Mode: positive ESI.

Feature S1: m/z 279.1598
  (227.0231;5)
  (226.0983;3)
  (225.0980;28)
  (225.0440;4)
  (211.0278;3)
  (209.1031;6)
  (207.0872;13)
  (171.0144;42)
  (155.0194;8)
  (153.0038;26)
  (150.0273;5)
  (149.0238;100) = C8H5O3+ loss of C8H18O
  (137.0089;6)
  (57.0708;23) = C4H9+
Likely formula C16H22O4 ([M+H]+, ion C16H23O4+). Likely class: Benzene and substituted derivatives. Retention time: 31.5 min.
Chance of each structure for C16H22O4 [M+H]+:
- Dibutyl phthalate, CCCCOC(=O)c1ccccc1C(=O)OCCCC 30%
- Diisobutyl phthalate, CC(C)COC(=O)c1ccccc1C(=O)OCC(C)C 11%
- something else 59%

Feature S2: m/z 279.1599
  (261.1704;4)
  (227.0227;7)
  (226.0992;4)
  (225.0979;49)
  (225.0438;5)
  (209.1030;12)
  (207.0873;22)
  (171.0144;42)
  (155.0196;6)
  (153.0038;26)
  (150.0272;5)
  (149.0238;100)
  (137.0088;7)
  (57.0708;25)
Likely formula C16H22O4 ([M+H]+, ion C16H23O4+). Much of the strong signal is not assigned to this ion. Retention time: 31.4 min.

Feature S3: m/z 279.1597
  (227.0234;4)
  (225.0981;23)
  (209.1033;5)
  (207.0874;10)
  (171.0144;30)
  (155.0194;6)
  (153.0038;23)
  (150.0273;4)
  (149.0239;100) = C8H5O3+ loss of C8H18O
  (137.0088;5)
  (57.0708;28) = C4H9+
Likely formula C16H22O4 ([M+H]+, ion C16H23O4+). Likely class: Benzene and substituted derivatives. Retention time: 31.5 min.
Chance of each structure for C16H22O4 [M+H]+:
- Dibutyl phthalate, CCCCOC(=O)c1ccccc1C(=O)OCCCC 30%
- Diisobutyl phthalate, CC(C)COC(=O)c1ccccc1C(=O)OCC(C)C 11%
- something else 59%

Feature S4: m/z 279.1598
  (227.0232;3)
  (225.0979;23)
  (225.0447;2)
  (211.0273;2)
  (209.1032;5)
  (207.0875;11)
  (171.0145;33)
  (155.0195;7)
  (153.0038;23)
  (150.0271;5)
  (149.0238;100) = C8H5O3+ loss of C8H18O
  (137.0090;5)
  (57.0708;27) = C4H9+
Likely formula C16H22O4 ([M+H]+, ion C16H23O4+). Likely class: Benzene and substituted derivatives. Retention time: 31.5 min.
Chance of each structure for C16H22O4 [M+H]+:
- Dibutyl phthalate, CCCCOC(=O)c1ccccc1C(=O)OCCCC 30%
- Diisobutyl phthalate, CC(C)COC(=O)c1ccccc1C(=O)OCC(C)C 11%
- something else 59%

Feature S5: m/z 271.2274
  (217.1961;18) = C16H25+ loss of 3 H2O
  (141.1278;33) = C9H17O+ loss of C7H14O2
  (137.1331;23) = C10H17+ loss of C6H14O3
  (123.1174;53) = C9H15+ loss of C7H16O3
  (111.1175;21) = C8H15+ loss of C8H16O3
  (109.1019;78) = C8H13+ loss of C8H18O3
  (97.1019;39) = C7H13+ loss of C9H18O3
  (95.0863;100) = C7H11+ loss of C9H20O3
  (83.0863;49) = C6H11+ loss of C10H20O3
  (81.0707;99) = C6H9+ loss of C10H22O3
  (71.0864;45) = C5H11+
  (69.0708;63) = C5H9+
  (67.0551;35) = C5H7+
  (57.0708;65) = C4H9+
Composition C16H31O3+; not identified further. This scan alone may not settle the call. Retention time: 31.4 min.
Chance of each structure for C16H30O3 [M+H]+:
- 9-Oxohexadecanoic acid, CCCCCCCC(=O)CCCCCCCC(=O)O 22%
- 10-keto palmitic acid, CCCCCCC(=O)CCCCCCCCC(=O)O 5%
- something else 73%

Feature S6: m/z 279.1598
  (227.0226;4)
  (226.0989;2)
  (225.0980;24)
  (209.1033;6)
  (207.0874;10)
  (171.0145;32)
  (155.0194;6)
  (153.0038;20)
  (150.0269;6)
  (149.0239;100) = C8H5O3+ loss of C8H18O
  (137.0089;5)
  (57.0708;22) = C4H9+
Likely formula C16H22O4 ([M+H]+, ion C16H23O4+). Likely class: Benzene and substituted derivatives. Retention time: 31.5 min.
Chance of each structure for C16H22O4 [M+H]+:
- Dibutyl phthalate, CCCCOC(=O)c1ccccc1C(=O)OCCCC 30%
- Diisobutyl phthalate, CC(C)COC(=O)c1ccccc1C(=O)OCC(C)C 11%
- something else 59%

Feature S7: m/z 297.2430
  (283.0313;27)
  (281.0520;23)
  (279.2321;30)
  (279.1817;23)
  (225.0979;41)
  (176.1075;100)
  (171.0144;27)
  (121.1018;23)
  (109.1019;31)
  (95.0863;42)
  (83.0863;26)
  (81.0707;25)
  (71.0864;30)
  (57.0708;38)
Composition C18H33O3+; not identified further. Retention time: 31.4 min.

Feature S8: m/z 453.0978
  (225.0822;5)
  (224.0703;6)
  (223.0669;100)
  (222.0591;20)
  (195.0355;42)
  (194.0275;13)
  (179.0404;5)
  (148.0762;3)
Reads as siloxane background ion. Retention time: 31.3 min.

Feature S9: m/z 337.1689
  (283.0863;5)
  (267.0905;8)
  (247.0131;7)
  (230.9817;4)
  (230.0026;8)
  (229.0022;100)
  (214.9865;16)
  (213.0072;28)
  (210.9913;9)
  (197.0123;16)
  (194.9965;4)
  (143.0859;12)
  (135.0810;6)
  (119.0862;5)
Low-mass fragments fit 143.0859 C11H11+, 119.0862 C9H11+. No confident formula. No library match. Retention time: 31.4 min.

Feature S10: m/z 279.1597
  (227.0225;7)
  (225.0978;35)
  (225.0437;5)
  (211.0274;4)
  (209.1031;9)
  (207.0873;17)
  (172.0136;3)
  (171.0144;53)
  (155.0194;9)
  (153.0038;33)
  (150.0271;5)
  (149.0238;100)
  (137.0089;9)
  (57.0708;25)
Likely formula C16H22O4 ([M+H]+, ion C16H23O4+). Much of the strong signal is not assigned to this ion. Retention time: 31.4 min.

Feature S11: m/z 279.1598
  (227.0224;3)
  (225.0979;22)
  (209.1031;6)
  (207.0873;10)
  (172.0146;2)
  (171.0144;35)
  (155.0194;6)
  (153.0038;22)
  (150.0271;5)
  (149.0238;100) = C8H5O3+ loss of C8H18O
  (137.0089;7)
  (57.0708;24) = C4H9+
Likely formula C16H22O4 ([M+H]+, ion C16H23O4+). Likely class: Benzene and substituted derivatives. Retention time: 31.5 min.
Chance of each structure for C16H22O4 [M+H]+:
- Dibutyl phthalate, CCCCOC(=O)c1ccccc1C(=O)OCCCC 30%
- Diisobutyl phthalate, CC(C)COC(=O)c1ccccc1C(=O)OCC(C)C 11%
- something else 59%

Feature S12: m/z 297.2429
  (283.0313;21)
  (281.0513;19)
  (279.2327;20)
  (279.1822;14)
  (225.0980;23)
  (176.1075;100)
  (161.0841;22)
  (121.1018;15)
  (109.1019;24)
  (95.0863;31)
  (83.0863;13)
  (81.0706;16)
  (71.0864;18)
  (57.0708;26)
Composition C18H33O3+; not identified further. Much of the strong signal is not assigned to this ion. Retention time: 31.4 min.

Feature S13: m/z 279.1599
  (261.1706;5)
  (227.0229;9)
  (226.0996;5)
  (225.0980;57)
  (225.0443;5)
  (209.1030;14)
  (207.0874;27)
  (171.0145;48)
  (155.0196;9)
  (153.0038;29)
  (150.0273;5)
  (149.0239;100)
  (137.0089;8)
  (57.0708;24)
Likely formula C16H22O4 ([M+H]+, ion C16H23O4+). Much of the strong signal is not assigned to this ion. Retention time: 31.4 min.

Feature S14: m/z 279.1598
  (227.0230;5)
  (226.0994;3)
  (225.0980;25)
  (225.0446;3)
  (211.0280;2)
  (209.1030;5)
  (207.0874;11)
  (171.0145;35)
  (155.0195;6)
  (153.0038;23)
  (150.0273;5)
  (149.0239;100) = C8H5O3+ loss of C8H18O
  (137.0090;7)
  (57.0708;22) = C4H9+
Likely formula C16H22O4 ([M+H]+, ion C16H23O4+). Likely class: Benzene and substituted derivatives. Retention time: 31.5 min.
Chance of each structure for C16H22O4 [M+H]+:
- Dibutyl phthalate, CCCCOC(=O)c1ccccc1C(=O)OCCCC 30%
- Diisobutyl phthalate, CC(C)COC(=O)c1ccccc1C(=O)OCC(C)C 11%
- something else 59%

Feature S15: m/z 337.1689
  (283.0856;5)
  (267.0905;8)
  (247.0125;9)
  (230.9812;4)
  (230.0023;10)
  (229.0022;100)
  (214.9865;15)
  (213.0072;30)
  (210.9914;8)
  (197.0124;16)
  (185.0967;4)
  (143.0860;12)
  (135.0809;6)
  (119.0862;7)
Low-mass fragments fit 143.0860 C11H11+, 119.0862 C9H11+. No confident formula. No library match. Retention time: 31.4 min.

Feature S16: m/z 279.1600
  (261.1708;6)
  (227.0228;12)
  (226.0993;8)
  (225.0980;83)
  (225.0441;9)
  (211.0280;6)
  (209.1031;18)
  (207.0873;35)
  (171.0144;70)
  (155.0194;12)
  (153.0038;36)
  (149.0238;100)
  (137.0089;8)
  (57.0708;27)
Likely formula C16H22O4 ([M+H]+, ion C16H23O4+). Much of the strong signal is not assigned to this ion. Retention time: 31.4 min.

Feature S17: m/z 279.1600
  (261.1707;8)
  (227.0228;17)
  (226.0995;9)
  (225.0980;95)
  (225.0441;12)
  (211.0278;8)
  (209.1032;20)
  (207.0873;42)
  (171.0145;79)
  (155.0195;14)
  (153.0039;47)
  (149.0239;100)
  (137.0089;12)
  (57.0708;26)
Likely formula C16H22O4 ([M+H]+, ion C16H23O4+). Much of the strong signal is not assigned to this ion. Retention time: 31.4 min.

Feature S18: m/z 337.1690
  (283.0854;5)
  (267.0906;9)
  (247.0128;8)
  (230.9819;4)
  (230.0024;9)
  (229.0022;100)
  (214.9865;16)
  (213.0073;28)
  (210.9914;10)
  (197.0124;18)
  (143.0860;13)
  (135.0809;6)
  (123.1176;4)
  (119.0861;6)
Low-mass fragments fit 143.0860 C11H11+, 119.0861 C9H11+. No confident formula. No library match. Retention time: 31.4 min.

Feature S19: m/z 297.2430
  (283.0309;18)
  (281.0514;16)
  (279.2324;23) = C18H31O2+ loss of H2O
  (227.0229;17)
  (225.0979;27)
  (176.1076;100)
  (161.0839;21)
  (109.1018;26) = C8H13+ loss of C10H20O3
  (95.0863;29) = C7H11+
  (85.1020;16) = C6H13+
  (83.0863;17) = C6H11+
  (81.0706;20) = C6H9+
  (71.0863;22) = C5H11+
  (57.0708;33) = C4H9+
Composition C18H33O3+; not identified further. Retention time: 31.3 min.

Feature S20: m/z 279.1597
  (227.0228;3)
  (225.0979;23)
  (225.0436;2)
  (209.1033;5)
  (207.0873;9)
  (171.0145;32)
  (155.0194;5)
  (153.0038;20)
  (150.0271;4)
  (149.0238;100) = C8H5O3+ loss of C8H18O
  (137.0089;4)
  (57.0708;24) = C4H9+
Likely formula C16H22O4 ([M+H]+, ion C16H23O4+). Likely class: Benzene and substituted derivatives. Retention time: 31.5 min.
Chance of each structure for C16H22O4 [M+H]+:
- Dibutyl phthalate, CCCCOC(=O)c1ccccc1C(=O)OCCCC 30%
- Diisobutyl phthalate, CC(C)COC(=O)c1ccccc1C(=O)OCC(C)C 11%
- something else 59%

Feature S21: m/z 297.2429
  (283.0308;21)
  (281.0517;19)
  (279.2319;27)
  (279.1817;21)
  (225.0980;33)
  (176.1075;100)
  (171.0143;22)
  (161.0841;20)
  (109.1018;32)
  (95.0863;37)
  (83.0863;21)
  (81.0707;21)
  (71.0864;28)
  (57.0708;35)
Composition C18H33O3+; not identified further. Retention time: 31.3 min.

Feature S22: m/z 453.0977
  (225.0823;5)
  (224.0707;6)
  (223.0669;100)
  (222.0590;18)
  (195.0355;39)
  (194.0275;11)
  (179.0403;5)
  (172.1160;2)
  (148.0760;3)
Reads as siloxane background ion. Retention time: 31.3 min.

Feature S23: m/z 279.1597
  (227.0231;5)
  (226.0999;3)
  (225.0980;28)
  (225.0437;3)
  (211.0281;3)
  (209.1033;6)
  (207.0872;13)
  (171.0144;40)
  (155.0194;8)
  (153.0038;24)
  (150.0273;5)
  (149.0238;100) = C8H5O3+ loss of C8H18O
  (137.0088;8)
  (57.0708;25) = C4H9+
Likely formula C16H22O4 ([M+H]+, ion C16H23O4+). Likely class: Benzene and substituted derivatives. Retention time: 31.5 min.
Chance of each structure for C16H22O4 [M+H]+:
- Dibutyl phthalate, CCCCOC(=O)c1ccccc1C(=O)OCCCC 30%
- Diisobutyl phthalate, CC(C)COC(=O)c1ccccc1C(=O)OCC(C)C 11%
- something else 59%

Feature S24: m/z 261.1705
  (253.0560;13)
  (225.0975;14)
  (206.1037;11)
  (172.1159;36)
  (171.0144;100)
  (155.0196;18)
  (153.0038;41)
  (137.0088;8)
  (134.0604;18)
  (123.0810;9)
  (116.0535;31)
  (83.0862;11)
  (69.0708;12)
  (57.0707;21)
Low-mass fragments fit 83.0862 C6H11+, 69.0708 C5H9+, 57.0707 C4H9+. No confident formula. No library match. Retention time: 31.4 min.

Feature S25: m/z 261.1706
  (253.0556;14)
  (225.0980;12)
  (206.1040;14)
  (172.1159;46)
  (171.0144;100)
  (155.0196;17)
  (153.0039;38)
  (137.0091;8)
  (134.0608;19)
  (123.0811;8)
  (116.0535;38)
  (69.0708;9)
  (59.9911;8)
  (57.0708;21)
Low-mass fragments fit 69.0708 C5H9+, 57.0708 C4H9+. No confident formula. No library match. Retention time: 31.4 min.

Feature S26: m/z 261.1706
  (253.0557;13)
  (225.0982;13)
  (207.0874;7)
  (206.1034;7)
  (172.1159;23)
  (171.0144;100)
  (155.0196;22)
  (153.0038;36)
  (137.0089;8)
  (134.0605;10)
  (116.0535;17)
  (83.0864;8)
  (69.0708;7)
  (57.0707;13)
Low-mass fragments fit 83.0864 C6H11+, 69.0708 C5H9+, 57.0707 C4H9+. No confident formula. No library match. Retention time: 31.5 min.

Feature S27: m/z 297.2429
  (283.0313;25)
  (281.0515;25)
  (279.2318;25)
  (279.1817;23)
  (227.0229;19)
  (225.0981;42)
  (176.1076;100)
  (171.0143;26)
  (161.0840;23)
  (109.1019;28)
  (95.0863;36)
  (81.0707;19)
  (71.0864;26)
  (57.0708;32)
Composition C18H33O3+; not identified further. Much of the strong signal is not assigned to this ion. Retention time: 31.4 min.

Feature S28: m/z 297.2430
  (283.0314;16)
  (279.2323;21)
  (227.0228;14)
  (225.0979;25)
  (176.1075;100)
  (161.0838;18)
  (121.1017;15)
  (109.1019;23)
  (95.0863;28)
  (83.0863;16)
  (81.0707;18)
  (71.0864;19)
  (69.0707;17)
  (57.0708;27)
Composition C18H33O3+; not identified further. Much of the strong signal is not assigned to this ion. Retention time: 31.3 min.

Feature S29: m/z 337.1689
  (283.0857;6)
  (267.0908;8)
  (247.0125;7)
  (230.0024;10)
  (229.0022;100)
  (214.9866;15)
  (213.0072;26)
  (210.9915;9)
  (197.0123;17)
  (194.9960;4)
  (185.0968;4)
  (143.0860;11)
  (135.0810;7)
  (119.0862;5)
Low-mass fragments fit 143.0860 C11H11+, 119.0862 C9H11+. No confident formula. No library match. Retention time: 31.4 min.

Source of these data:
Method: hydroxyl derivatization
Run type: blank
Study: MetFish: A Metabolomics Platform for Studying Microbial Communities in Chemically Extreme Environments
